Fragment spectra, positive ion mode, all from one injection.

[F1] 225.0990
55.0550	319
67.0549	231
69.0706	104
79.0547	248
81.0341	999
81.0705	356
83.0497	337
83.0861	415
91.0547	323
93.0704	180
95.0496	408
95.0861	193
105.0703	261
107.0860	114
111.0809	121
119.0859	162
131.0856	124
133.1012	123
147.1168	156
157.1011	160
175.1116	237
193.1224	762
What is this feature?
Small ions: 119.0859 C9H11+, 107.0860 C8H11+, 105.0703 C8H9+, 95.0861 C7H11+, 93.0704 C7H9+, 91.0547 C7H7+, 83.0861 C6H11+, 81.0705 C6H9+, 79.0547 C6H7+, 69.0706 C5H9+, 67.0549 C5H7+, 55.0550 C4H7+. Commonly read as 91.0547 (benzyl or tropylium), though other structures fit. No confident formula. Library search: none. Retention 303 s.

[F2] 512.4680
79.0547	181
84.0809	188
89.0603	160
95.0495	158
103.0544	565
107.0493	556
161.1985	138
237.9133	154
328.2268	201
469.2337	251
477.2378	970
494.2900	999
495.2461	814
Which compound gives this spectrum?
Small ions: 103.0544 C8H7+, 89.0603 C4H9O2+, 84.0809 C5H10N+, 79.0547 C6H7+. Commonly read as 89.0603 (polyethylene glycol unit), 84.0809 (lysine or pipecolate immonium), though other structures fit. No confident formula. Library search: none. Retention 299 s.

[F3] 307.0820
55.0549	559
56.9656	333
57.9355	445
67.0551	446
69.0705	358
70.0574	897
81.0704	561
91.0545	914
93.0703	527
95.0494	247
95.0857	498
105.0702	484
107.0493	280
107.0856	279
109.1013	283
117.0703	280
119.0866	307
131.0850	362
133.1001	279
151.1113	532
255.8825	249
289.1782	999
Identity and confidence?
Best ion formula, uncertain: C15H15O7+. The call may need more than this one scan. Estimated probability 0.65. Retention 304 s.
Peak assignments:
55.0549 C4H7+
67.0551 C5H7+
69.0705 C5H9+
81.0704 C6H9+
91.0545 C7H7+
93.0703 C7H9+
95.0494 C6H7O+
95.0857 C7H11+
105.0702 C8H9+
107.0493 C7H7O+
107.0856 C8H11+ loss of C7H4O7
117.0703 C9H9+ loss of C6H6O7
119.0866 C9H11+ loss of C6H4O7
131.0850 C10H11+ loss of C5H4O7

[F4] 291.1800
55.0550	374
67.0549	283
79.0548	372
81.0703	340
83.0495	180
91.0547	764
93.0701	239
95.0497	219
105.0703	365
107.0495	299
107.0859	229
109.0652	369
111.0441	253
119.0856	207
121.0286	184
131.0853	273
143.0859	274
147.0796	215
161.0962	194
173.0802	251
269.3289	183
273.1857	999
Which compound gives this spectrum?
Ion C14H27O6+, likely [M+H]+ of C14H26O6; structure open. This scan alone may not settle the call. Estimated probability 0.89. Retention 301 s.
Peak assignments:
55.0550 C4H7+
67.0549 C5H7+
79.0548 C6H7+
81.0703 C6H9+
83.0495 C5H7O+
91.0547 C7H7+
93.0701 C7H9+ loss of C7H18O6
95.0497 C6H7O+ loss of C8H20O5
105.0703 C8H9+ loss of C6H18O6
107.0495 C7H7O+ loss of C7H20O5
107.0859 C8H11+ loss of C6H16O6
109.0652 C7H9O+ loss of C7H18O5
111.0441 C6H7O2+ loss of C8H20O4
119.0856 C9H11+ loss of C5H16O6
121.0286 C7H5O2+ loss of C7H22O4
131.0853 C10H11+ loss of C4H16O6
143.0859 C11H11+ loss of C3H16O6
147.0796 C10H11O+ loss of C4H16O5
161.0962 C11H13O+ loss of C3H14O5
173.0802 C8H13O4+ loss of C6H14O2
Structure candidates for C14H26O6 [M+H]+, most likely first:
0.38 6-[2-(2-butoxyethoxy)ethoxy]-6-oxohexanoic acid, CCCCOCCOCCOC(=O)CCCCC(=O)O
0.62 something else

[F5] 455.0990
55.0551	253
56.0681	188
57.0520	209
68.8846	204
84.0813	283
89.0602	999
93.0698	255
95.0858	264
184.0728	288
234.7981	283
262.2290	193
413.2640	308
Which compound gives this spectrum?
Small ions: 95.0858 C7H11+, 89.0602 C4H9O2+, 84.0813 C5H10N+, 55.0551 C4H7+. Commonly read as 89.0602 (polyethylene glycol unit), 84.0813 (lysine or pipecolate immonium), though other structures fit. No confident formula. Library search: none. Retention 300 s.

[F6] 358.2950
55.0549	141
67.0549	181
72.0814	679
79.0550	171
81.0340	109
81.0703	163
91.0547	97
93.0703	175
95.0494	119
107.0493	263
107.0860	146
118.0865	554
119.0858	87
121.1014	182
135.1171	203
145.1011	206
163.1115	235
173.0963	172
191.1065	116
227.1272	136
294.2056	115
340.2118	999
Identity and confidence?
Best ion formula, uncertain: C20H40NO4+. This scan alone may not settle the call. Estimated probability 0.86. Retention 303 s.
Peak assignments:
55.0549 C4H7+
67.0549 C5H7+
72.0814 C4H10N+
79.0550 C6H7+
81.0340 C5H5O+
81.0703 C6H9+
91.0547 C7H7+
93.0703 C7H9+
95.0494 C6H7O+
107.0493 C7H7O+
107.0860 C8H11+
118.0865 C5H12NO2+
119.0858 C9H11+
121.1014 C9H13+
135.1171 C10H15+
145.1011 C11H13+
163.1115 C11H15O+ loss of C9H25NO3
173.0963 C12H13O+ loss of C8H27NO3
191.1065 C12H15O2+ loss of C8H25NO2

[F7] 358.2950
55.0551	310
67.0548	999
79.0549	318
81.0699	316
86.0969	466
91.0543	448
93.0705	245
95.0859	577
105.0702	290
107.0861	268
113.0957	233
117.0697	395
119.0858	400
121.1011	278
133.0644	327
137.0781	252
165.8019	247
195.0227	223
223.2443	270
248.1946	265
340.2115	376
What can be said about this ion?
Best ion formula, uncertain: C20H40NO4+. Estimated probability 0.64. Retention 300 s.
Peak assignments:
55.0551 C4H7+
67.0548 C5H7+
79.0549 C6H7+
81.0699 C6H9+
86.0969 C5H12N+
91.0543 C7H7+
93.0705 C7H9+
95.0859 C7H11+
105.0702 C8H9+
107.0861 C8H11+
113.0957 C7H13O+
117.0697 C9H9+
119.0858 C9H11+
121.1011 C9H13+
133.0644 C9H9O+
223.2443 C16H31+ loss of C4H9NO4

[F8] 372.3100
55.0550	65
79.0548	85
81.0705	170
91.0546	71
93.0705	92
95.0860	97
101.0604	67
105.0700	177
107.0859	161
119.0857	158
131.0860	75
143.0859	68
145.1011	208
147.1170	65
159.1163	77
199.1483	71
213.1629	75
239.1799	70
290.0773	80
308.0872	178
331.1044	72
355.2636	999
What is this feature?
The ion is C21H42NO4+. This scan alone may not settle the call. Much of the strong signal is not assigned to this ion. Retention 306 s.

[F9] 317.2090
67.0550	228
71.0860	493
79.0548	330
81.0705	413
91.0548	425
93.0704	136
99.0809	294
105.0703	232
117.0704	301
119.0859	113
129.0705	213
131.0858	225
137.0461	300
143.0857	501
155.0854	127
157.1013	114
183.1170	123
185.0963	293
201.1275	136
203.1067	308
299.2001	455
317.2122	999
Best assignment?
Mass differences fit H2O to 299.2001. Small ions: 143.0857 C11H11+, 131.0858 C10H11+, 129.0705 C10H9+, 119.0859 C9H11+, 117.0704 C9H9+, 105.0703 C8H9+, 93.0704 C7H9+, 91.0548 C7H7+, 81.0705 C6H9+, 79.0548 C6H7+, 71.0860 C5H11+, 67.0550 C5H7+. Commonly read as 91.0548 (benzyl or tropylium), though other structures fit. No confident formula. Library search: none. Retention 303 s.

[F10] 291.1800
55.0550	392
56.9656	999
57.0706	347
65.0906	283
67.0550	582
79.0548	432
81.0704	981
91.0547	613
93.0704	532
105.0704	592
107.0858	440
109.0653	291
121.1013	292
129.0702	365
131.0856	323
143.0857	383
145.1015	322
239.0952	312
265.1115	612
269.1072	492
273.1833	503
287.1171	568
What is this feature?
Ion C14H27O6+, likely [M+H]+ of C14H26O6; structure open. This scan alone may not settle the call. Estimated probability 0.93. Retention 305 s.
Peak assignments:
55.0550 C4H7+
57.0706 C4H9+
67.0550 C5H7+
79.0548 C6H7+
81.0704 C6H9+
91.0547 C7H7+
93.0704 C7H9+ loss of C7H18O6
105.0704 C8H9+ loss of C6H18O6
107.0858 C8H11+ loss of C6H16O6
109.0653 C7H9O+ loss of C7H18O5
121.1013 C9H13+ loss of C5H14O6
129.0702 C10H9+ loss of C4H18O6
131.0856 C10H11+ loss of C4H16O6
143.0857 C11H11+ loss of C3H16O6
145.1015 C11H13+ loss of C3H14O6
Structure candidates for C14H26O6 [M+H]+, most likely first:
0.42 6-[2-(2-butoxyethoxy)ethoxy]-6-oxohexanoic acid, CCCCOCCOCCOC(=O)CCCCC(=O)O
0.58 something else

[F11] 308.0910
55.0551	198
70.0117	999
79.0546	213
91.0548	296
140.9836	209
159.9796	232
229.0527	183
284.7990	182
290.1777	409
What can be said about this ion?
Small ions: 91.0548 C7H7+, 79.0546 C6H7+, 55.0551 C4H7+. Commonly read as 91.0548 (benzyl or tropylium), though other structures fit. No confident formula. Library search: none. Retention 306 s.

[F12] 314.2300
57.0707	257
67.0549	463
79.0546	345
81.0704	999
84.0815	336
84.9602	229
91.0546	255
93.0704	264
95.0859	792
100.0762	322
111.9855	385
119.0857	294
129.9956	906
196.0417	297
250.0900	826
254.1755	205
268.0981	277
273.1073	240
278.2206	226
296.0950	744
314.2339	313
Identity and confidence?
Small ions: 95.0859 C7H11+, 93.0704 C7H9+, 91.0546 C7H7+, 84.0815 C5H10N+, 81.0704 C6H9+, 79.0546 C6H7+, 67.0549 C5H7+, 57.0707 C4H9+. Commonly read as 91.0546 (benzyl or tropylium), 84.0815 (lysine or pipecolate immonium), though other structures fit. No confident formula. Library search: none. Retention 299 s.

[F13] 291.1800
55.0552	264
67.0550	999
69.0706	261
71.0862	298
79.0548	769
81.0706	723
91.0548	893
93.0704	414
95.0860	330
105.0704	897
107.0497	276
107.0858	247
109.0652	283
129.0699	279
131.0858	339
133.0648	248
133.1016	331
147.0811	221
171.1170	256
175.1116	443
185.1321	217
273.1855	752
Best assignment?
Best ion formula, uncertain: C14H27O6+. Estimated probability 0.58. Retention 303 s.
Peak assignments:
55.0552 C4H7+
67.0550 C5H7+
69.0706 C5H9+
71.0862 C5H11+
79.0548 C6H7+
81.0706 C6H9+
91.0548 C7H7+
93.0704 C7H9+ loss of C7H18O6
95.0860 C7H11+ loss of C7H16O6
105.0704 C8H9+ loss of C6H18O6
107.0497 C7H7O+ loss of C7H20O5
107.0858 C8H11+ loss of C6H16O6
109.0652 C7H9O+ loss of C7H18O5
129.0699 C10H9+ loss of C4H18O6
131.0858 C10H11+ loss of C4H16O6
133.0648 C9H9O+ loss of C5H18O5
133.1016 C10H13+ loss of C4H14O6
147.0811 C10H11O+ loss of C4H16O5
171.1170 C13H15+ loss of CH12O6
175.1116 C12H15O+ loss of C2H12O5

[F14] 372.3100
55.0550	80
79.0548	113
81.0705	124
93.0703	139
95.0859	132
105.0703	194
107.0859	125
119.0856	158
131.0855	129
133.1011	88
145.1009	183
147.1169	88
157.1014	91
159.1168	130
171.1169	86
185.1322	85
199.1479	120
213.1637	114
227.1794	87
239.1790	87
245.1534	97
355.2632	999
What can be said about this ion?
The ion is C21H42NO4+. This scan alone may not settle the call. Estimated probability 0.98. Retention 303 s.
Peak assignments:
55.0550 C4H7+
79.0548 C6H7+
81.0705 C6H9+
93.0703 C7H9+
95.0859 C7H11+
105.0703 C8H9+
107.0859 C8H11+
119.0856 C9H11+
131.0855 C10H11+
133.1011 C10H13+
145.1009 C11H13+
147.1169 C11H15+
157.1014 C12H13+
159.1168 C12H15+
171.1169 C13H15+
185.1322 C14H17+ loss of C7H25NO4
199.1479 C15H19+ loss of C6H23NO4
Structure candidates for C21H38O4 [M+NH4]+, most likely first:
0.11 Rioprostil, CCCCC(C)(O)CC=CC1C(O)CC(=O)C1CCCCCCCO
0.89 something else

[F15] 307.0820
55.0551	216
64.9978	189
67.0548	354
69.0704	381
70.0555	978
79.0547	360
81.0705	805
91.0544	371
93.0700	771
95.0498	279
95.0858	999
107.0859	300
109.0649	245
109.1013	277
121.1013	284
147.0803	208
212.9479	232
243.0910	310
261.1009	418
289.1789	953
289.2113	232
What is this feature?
Best ion formula, uncertain: C16H11N4O3+. The call may need more than this one scan. Retention 305 s.

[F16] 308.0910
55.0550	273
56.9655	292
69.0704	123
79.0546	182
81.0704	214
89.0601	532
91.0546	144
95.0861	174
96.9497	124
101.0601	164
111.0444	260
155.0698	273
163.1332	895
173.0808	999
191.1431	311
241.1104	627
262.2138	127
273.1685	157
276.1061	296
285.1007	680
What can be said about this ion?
Small ions: 95.0861 C7H11+, 91.0546 C7H7+, 89.0601 C4H9O2+, 81.0704 C6H9+, 79.0546 C6H7+, 69.0704 C5H9+, 55.0550 C4H7+. Commonly read as 89.0601 (polyethylene glycol unit), though other structures fit. No confident formula. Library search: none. Retention 298 s.

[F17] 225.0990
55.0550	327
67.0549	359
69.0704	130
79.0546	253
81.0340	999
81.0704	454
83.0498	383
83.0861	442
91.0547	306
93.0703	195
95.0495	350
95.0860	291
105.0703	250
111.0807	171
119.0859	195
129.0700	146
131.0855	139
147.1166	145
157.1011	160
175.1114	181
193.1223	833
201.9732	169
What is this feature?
Small ions: 129.0700 C10H9+, 119.0859 C9H11+, 105.0703 C8H9+, 95.0860 C7H11+, 93.0703 C7H9+, 91.0547 C7H7+, 83.0861 C6H11+, 81.0704 C6H9+, 79.0546 C6H7+, 69.0704 C5H9+, 67.0549 C5H7+, 55.0550 C4H7+. Commonly read as 91.0547 (benzyl or tropylium), though other structures fit. No confident formula. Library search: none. Retention 305 s.

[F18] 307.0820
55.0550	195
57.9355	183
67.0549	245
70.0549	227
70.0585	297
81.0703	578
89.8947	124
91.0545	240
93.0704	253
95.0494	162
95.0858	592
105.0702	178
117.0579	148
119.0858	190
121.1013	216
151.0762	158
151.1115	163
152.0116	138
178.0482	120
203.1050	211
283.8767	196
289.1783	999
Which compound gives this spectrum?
Best ion formula, uncertain: C15H15O7+. The call may need more than this one scan. Estimated probability 0.53. Retention 300 s.
Peak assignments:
55.0550 C4H7+
67.0549 C5H7+
81.0703 C6H9+
91.0545 C7H7+
93.0704 C7H9+
95.0494 C6H7O+
95.0858 C7H11+
105.0702 C8H9+
119.0858 C9H11+ loss of C6H4O7
151.0762 C9H11O2+ loss of C6H4O5

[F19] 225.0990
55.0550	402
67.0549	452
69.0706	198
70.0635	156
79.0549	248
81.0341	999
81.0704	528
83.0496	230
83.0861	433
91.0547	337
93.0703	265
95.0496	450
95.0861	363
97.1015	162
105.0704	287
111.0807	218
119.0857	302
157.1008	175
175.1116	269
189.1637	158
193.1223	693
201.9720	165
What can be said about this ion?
Small ions: 119.0857 C9H11+, 105.0704 C8H9+, 95.0861 C7H11+, 93.0703 C7H9+, 91.0547 C7H7+, 83.0861 C6H11+, 81.0704 C6H9+, 79.0549 C6H7+, 69.0706 C5H9+, 67.0549 C5H7+, 55.0550 C4H7+. Commonly read as 91.0547 (benzyl or tropylium), though other structures fit. No confident formula. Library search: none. Retention 300 s.

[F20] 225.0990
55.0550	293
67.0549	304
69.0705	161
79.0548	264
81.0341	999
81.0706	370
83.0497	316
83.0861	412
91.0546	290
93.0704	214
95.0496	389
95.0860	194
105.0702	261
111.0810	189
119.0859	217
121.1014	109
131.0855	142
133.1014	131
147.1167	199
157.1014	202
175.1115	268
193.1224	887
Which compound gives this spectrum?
Small ions: 157.1014 C12H13+, 133.1014 C10H13+, 121.1014 C9H13+, 119.0859 C9H11+, 105.0702 C8H9+, 95.0860 C7H11+, 93.0704 C7H9+, 91.0546 C7H7+, 83.0861 C6H11+, 81.0706 C6H9+, 79.0548 C6H7+, 69.0705 C5H9+, 67.0549 C5H7+, 55.0550 C4H7+. Commonly read as 91.0546 (benzyl or tropylium), though other structures fit. No confident formula. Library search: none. Retention 301 s.

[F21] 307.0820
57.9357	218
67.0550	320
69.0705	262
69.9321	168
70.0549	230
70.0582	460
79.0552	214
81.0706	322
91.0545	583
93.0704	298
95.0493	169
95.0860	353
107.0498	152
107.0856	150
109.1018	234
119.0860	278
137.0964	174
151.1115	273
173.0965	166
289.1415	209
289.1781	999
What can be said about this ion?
Best ion formula, uncertain: C16H11N4O3+. The call may need more than this one scan. Retention 301 s.

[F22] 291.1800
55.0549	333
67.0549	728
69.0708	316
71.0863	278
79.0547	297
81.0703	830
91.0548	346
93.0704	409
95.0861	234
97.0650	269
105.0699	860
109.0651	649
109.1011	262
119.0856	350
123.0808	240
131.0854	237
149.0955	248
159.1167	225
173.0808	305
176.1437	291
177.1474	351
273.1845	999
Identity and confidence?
Best ion formula, uncertain: C14H27O6+. Estimated probability 0.58. Retention 302 s.
Peak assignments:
55.0549 C4H7+
67.0549 C5H7+
69.0708 C5H9+
71.0863 C5H11+
79.0547 C6H7+
81.0703 C6H9+
91.0548 C7H7+
93.0704 C7H9+ loss of C7H18O6
95.0861 C7H11+ loss of C7H16O6
97.0650 C6H9O+ loss of C8H18O5
105.0699 C8H9+ loss of C6H18O6
109.0651 C7H9O+ loss of C7H18O5
109.1011 C8H13+ loss of C6H14O6
119.0856 C9H11+ loss of C5H16O6
123.0808 C8H11O+ loss of C6H16O5
131.0854 C10H11+ loss of C4H16O6
149.0955 C10H13O+ loss of C4H14O5
159.1167 C12H15+ loss of C2H12O6
173.0808 C8H13O4+ loss of C6H14O2
177.1474 C9H21O3+ loss of C5H6O3

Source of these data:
Species: Papio
Mass spectrometer: Q Exactive
Preparation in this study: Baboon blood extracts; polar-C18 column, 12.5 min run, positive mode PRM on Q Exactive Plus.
Material: blood
Method: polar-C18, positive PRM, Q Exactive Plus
Data set: Massive UTEP BB Pos PRM 04192019
